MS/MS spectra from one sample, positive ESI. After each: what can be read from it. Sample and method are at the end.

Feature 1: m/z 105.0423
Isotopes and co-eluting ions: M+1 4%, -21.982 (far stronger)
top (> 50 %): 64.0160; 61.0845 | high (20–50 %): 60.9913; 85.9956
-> Best ion formula, uncertain: C4H6N2Na+. Retention 755 s. Energy setting: 53.

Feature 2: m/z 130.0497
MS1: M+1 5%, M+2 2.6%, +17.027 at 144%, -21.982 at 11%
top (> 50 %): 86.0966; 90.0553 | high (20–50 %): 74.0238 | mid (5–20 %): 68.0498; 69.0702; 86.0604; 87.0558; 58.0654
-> Ion formula C5H8NO3+; adduct and structure open. (p = 1.00). Retention 735 s. Energy setting: 53.
Peaks:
58.0654: C3H8N+ loss of C2O3
68.0498: C4H6N+ loss of CH2O3
74.0238: C2H4NO2+ loss of C3H4O
86.0604: C4H8NO+ loss of CO2

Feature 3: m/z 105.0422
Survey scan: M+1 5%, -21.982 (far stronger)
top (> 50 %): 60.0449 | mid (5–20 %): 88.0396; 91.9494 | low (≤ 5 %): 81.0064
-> Best ion formula, uncertain: C4H6N2Na+. Another ion of the same compound would help confirm this. Much of the strong signal is not assigned to this ion. Retention 752 s. Energy setting: 53.

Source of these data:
Source: Rattus norvegicus
MS platform: Thermo Q Exactive Orbitrap
Material: serum
Time: 3 weeks treatment
Treatment: vehicle (saline)
Health: control (group housed)
Run details: chromatography: HILIC; SeQuant ZIC-HILIC (150 x 2.1mm,5um); group: Control
Data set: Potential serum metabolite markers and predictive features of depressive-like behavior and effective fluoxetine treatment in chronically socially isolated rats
